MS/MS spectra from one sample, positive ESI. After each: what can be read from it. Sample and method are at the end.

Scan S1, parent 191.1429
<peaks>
55.0549 / 14 (C4H7+)
67.0297 / 40
67.0549 / 28 (C5H7+)
68.0501 / 15
79.0548 / 33 (C6H7+)
80.0500 / 22
81.0452 / 20
81.0704 / 35 (C6H9+)
83.0497 / 17 (C5H7O+)
83.0608 / 13
91.0547 / 36 (C7H7+)
93.0703 / 31 (C7H9+)
95.0859 / 25 (C7H11+)
105.0702 / 27 (C8H9+)
107.0606 / 18
107.0857 / 18 (C8H11+)
108.0561 / 22
109.0651 / 17 (C7H9O+)
109.0763 / 20
110.0716 / 32
117.0700 / 28 (C9H9+)
119.0858 / 20 (C9H11+)
121.1013 / 16 (C9H13+)
122.0716 / 22
124.0870 / 16
131.0856 / 36 (C10H11+)
133.1012 / 13 (C10H13+)
134.0715 / 13
145.1012 / 16 (C11H13+)
147.1167 / 17 (C11H15+)
148.0866 / 21
149.0820 / 100
150.1024 / 15
151.0976 / 19
173.1324 / 19 (C13H17+)
191.1429 / 41 (C13H19O+ (precursor))
</peaks>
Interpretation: Ion formula probably C13H19O+. Estimated probability 0.83. RT 4.8 min.

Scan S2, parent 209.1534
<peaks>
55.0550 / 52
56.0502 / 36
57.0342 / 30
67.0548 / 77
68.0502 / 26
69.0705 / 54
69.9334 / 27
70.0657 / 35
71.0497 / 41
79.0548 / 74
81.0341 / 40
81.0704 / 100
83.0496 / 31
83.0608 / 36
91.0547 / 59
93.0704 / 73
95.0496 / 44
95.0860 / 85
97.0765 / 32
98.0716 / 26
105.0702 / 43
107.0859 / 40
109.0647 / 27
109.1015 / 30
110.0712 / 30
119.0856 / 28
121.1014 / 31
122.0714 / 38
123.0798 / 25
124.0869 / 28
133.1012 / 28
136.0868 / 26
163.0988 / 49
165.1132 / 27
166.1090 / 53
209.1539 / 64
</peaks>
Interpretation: Small ions: 136.0868 C7H10N3+, 133.1012 C10H13+, 121.1014 C9H13+, 119.0856 C9H11+, 109.1015 C8H13+, 107.0859 C8H11+, 105.0702 C8H9+, 95.0860 C7H11+, 95.0496 C6H7O+, 93.0704 C7H9+, 91.0547 C7H7+, 83.0496 C5H7O+, 81.0704 C6H9+, 81.0341 C5H5O+, 79.0548 C6H7+, 71.0497 C4H7O+, 69.0705 C5H9+, 67.0548 C5H7+, 57.0342 C3H5O+, 55.0550 C4H7+. Often a marker: 91.0547 (benzyl or tropylium); isomers are possible. Formula: undetermined. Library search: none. RT 4.8 min.

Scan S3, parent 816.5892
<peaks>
60.0815 / 6 (C3H10N+)
71.0736 / 3
86.0969 / 28 (C5H12N+)
87.1002 / 2
98.9846 / 3
104.1074 / 2
125.0000 / 20
153.1135 / 2
184.0734 / 100
185.0769 / 8
186.0777 / 1
</peaks>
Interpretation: Ion formula probably C46H84NNaO7P+. Likely class: Glycerophospholipids. Estimated probability 0.57. RT 5.0 min.

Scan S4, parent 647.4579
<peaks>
55.0550 / 14 (C4H7+)
56.0502 / 8
57.0706 / 55 (C4H9+)
67.0549 / 31 (C5H7+)
69.0704 / 15 (C5H9+)
79.0548 / 17 (C6H7+)
81.0704 / 23 (C6H9+)
82.0656 / 29
83.0859 / 8 (C6H11+)
91.0547 / 29 (C7H7+)
93.0703 / 18 (C7H9+)
95.0496 / 7
95.0859 / 21 (C7H11+)
96.0812 / 7
105.0703 / 15 (C8H9+)
107.0861 / 8 (C8H11+)
109.1014 / 4
117.0704 / 9 (C9H9+)
119.0857 / 9 (C9H11+)
121.1016 / 10 (C9H13+)
131.0858 / 8 (C10H11+)
133.1014 / 3
147.1168 / 49 (C11H15+)
184.0728 / 9
235.0514 / 34 (C12H12O3P+)
262.2522 / 28
263.2562 / 3
264.2683 / 100
265.2725 / 18
282.2787 / 11
291.1138 / 25
347.1761 / 20
441.2909 / 9
610.5909 / 4
628.6048 / 9
647.4567 / 79 (C42H64O3P+ (precursor))
</peaks>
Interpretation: Likely formula C42H63O3P ([M+H]+, ion C42H64O3P+). Likely class: Benzene and substituted derivatives. Estimated probability 0.87. RT 4.5 min.

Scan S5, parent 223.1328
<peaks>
55.0550 / 53 (C4H7+)
67.0550 / 65 (C5H7+)
69.0343 / 28 (C4H5O+)
69.0703 / 46 (C5H9+)
79.0549 / 61 (C6H7+)
81.0453 / 31
81.0704 / 100 (C6H9+)
82.0657 / 27
83.0496 / 33 (C5H7O+)
83.0860 / 29 (C6H11+)
91.0548 / 60 (C7H7+)
93.0703 / 65 (C7H9+)
95.0496 / 34 (C6H7O+)
95.0608 / 28
95.0859 / 71 (C7H11+)
97.0288 / 30 (C5H5O2+)
97.0651 / 32 (C6H9O+)
97.0765 / 28
105.0704 / 35 (C8H9+)
107.0494 / 31 (C7H7O+)
107.0859 / 34 (C8H11+)
109.0650 / 34 (C7H9O+)
109.1015 / 47 (C8H13+)
110.0716 / 35
111.0921 / 28
112.0873 / 39
117.0703 / 40 (C9H9+)
119.0857 / 36 (C9H11+)
121.1016 / 31 (C9H13+)
124.0871 / 29
137.0822 / 54
138.1027 / 40
145.0649 / 52 (C10H9O+)
179.0929 / 34
183.0874 / 29
200.9724 / 28
</peaks>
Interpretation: Ion formula probably C13H19O3+. Estimated probability 0.86. RT 5.0 min.

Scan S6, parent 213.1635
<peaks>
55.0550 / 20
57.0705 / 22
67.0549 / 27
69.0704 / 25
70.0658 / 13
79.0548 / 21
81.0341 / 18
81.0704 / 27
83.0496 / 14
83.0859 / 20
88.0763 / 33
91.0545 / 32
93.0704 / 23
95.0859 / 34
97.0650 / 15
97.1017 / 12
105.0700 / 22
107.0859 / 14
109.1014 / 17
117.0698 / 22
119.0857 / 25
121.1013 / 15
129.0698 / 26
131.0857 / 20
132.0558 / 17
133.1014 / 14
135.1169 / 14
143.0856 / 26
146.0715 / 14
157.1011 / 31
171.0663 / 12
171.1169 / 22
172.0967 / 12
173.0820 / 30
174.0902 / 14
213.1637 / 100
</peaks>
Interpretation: Mass differences fit C3H6 to 171.1169, C4H8 to 157.1011, C6H6 to 135.1169. Small ions: 171.1169 C13H15+, 157.1011 C12H13+, 143.0856 C11H11+, 135.1169 C10H15+, 133.1014 C10H13+, 131.0857 C10H11+, 129.0698 C10H9+, 121.1013 C9H13+, 119.0857 C9H11+, 117.0698 C9H9+, 109.1014 C8H13+, 107.0859 C8H11+, 105.0700 C8H9+, 97.1017 C7H13+, 95.0859 C7H11+, 93.0704 C7H9+, 91.0545 C7H7+, 83.0859 C6H11+, 81.0704 C6H9+, 79.0548 C6H7+, 69.0704 C5H9+, 67.0549 C5H7+, 57.0705 C4H9+, 55.0550 C4H7+. Often a marker: 91.0545 (benzyl or tropylium); isomers are possible. Formula: undetermined. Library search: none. RT 4.8 min.

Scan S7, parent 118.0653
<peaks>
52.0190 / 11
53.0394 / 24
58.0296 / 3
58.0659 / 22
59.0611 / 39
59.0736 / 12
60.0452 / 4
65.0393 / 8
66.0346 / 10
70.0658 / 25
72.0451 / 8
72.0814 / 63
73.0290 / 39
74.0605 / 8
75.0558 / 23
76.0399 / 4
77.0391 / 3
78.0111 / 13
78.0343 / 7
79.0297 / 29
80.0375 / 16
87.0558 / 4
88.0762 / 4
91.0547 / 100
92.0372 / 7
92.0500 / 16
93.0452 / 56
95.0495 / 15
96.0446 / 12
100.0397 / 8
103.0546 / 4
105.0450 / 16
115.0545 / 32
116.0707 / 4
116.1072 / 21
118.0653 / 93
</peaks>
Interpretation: Ion formula C8H8N+; adduct and structure open. A better scan would help confirm this. RT 5.4 min.

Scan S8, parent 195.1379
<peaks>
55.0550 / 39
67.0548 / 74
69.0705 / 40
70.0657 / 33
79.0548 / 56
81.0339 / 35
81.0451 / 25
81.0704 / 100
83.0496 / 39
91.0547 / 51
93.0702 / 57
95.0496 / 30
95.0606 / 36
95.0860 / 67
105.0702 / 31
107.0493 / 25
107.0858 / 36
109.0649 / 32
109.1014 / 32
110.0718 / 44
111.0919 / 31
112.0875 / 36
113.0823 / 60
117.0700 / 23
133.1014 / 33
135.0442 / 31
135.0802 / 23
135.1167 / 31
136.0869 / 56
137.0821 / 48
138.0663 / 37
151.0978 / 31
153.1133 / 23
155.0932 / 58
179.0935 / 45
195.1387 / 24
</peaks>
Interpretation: Mass differences fit C2H4O2 to 135.1167. Small ions: 138.0663 C6H8N3O+, 136.0869 C7H10N3+, 135.1167 C10H15+, 133.1014 C10H13+, 109.1014 C8H13+, 107.0858 C8H11+, 105.0702 C8H9+, 95.0860 C7H11+, 95.0496 C6H7O+, 93.0702 C7H9+, 91.0547 C7H7+, 83.0496 C5H7O+, 81.0704 C6H9+, 81.0339 C5H5O+, 79.0548 C6H7+, 69.0705 C5H9+, 67.0548 C5H7+, 55.0550 C4H7+. Often a marker: 91.0547 (benzyl or tropylium); isomers are possible. Formula: undetermined. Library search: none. RT 4.6 min.

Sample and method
Species: Mus musculus
Acquired on: Q Exactive
Preparation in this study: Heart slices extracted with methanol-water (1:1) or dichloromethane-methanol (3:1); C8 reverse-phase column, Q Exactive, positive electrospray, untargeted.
This injection: method: C8 column, positive mode, Q Exactive; material: heart slices
Data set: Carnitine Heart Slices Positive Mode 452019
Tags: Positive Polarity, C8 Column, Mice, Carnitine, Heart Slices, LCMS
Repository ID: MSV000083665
